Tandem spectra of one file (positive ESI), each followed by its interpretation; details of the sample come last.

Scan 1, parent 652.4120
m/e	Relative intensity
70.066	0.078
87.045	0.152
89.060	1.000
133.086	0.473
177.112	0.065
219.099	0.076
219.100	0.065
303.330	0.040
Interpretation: Likely HO-PEG14-OH, OCCOCCOCCOCCOCCOCCOCCOCCOCCOCCOCCOCCOCCOCCO (C28H58O15, [M+NH4]+). Likely class: Organooxygen compounds. (p = 0.84). Retention 677 s.
Possible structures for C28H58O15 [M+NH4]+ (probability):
- 0.84 HO-PEG14-OH, OCCOCCOCCOCCOCCOCCOCCOCCOCCOCCOCCOCCOCCOCCO
- 0.16 something else
Peak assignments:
- 177.112 C8H17O4+ (*CCOCCOCCOCCO)
- 133.086 C6H13O3+ (*CCOCCOCCO)
- 89.060 C4H9O2+ (*CCOCCO)
- 87.045 C4H7O2+

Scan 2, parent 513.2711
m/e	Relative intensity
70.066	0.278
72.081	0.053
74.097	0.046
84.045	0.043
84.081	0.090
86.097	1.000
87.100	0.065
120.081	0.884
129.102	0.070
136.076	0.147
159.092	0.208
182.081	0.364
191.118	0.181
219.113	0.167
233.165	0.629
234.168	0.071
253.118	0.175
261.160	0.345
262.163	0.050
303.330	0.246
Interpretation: Likely formula C27H36N4O6 ([M+H]+, ion C27H37N4O6+). (p = 0.81). Retention 703 s.
Peak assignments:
- 261.160 C15H21N2O2+
- 253.118 C12H17N2O4+
- 233.165 C14H21N2O+
- 219.113 C12H15N2O2+
- 191.118 C11H15N2O+
- 182.081 C9H12NO3+
- 159.092 C10H11N2+
- 136.076 C8H10NO+
- 129.102 C6H13N2O+
- 120.081 C8H10N+
- 86.097 C5H12N+
- 84.081 C5H10N+
- 84.045 C4H6NO+
- 74.097 C4H12N+
- 72.081 C4H10N+
- 70.066 C4H8N+

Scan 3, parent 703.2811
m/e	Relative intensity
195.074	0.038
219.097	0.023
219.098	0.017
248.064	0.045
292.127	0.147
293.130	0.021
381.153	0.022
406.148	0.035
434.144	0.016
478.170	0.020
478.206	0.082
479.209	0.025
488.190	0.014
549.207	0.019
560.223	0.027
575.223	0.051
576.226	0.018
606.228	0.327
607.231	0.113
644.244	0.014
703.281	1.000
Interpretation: Likely formula C32H40N8O9 ([M+Na]+, ion C32H40N8NaO9+). Likely class: Polypeptides. (p = 0.98). Retention 704 s.
Possible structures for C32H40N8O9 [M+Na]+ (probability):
- 0.21 NC(=O)CC(NC(=O)C1CCC(=O)N1)C(=O)NC(Cc1c[nH]c2ccccc12)C(=O)N1CCCC1C(=O)NCC(=O)N1CCCC1C(=O)O (in silico)
- 0.79 something else
Peak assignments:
- 703.281 precursor
- 575.223 C24H31N8O9+
- 549.207 C22H29N8O9+
- 478.170 C19H24N7O8+
- 292.127 C9H18N5O6+
- 219.098 C8H15N2O5+

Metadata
Organism or sample type: Vipera
Mass spectrometer: Q Exactive HF
Preparation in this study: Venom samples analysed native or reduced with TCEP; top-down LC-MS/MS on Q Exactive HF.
Treatment: native (not reduced)
Material: venom
Project: Top-down venomics of 12 turkish viper species
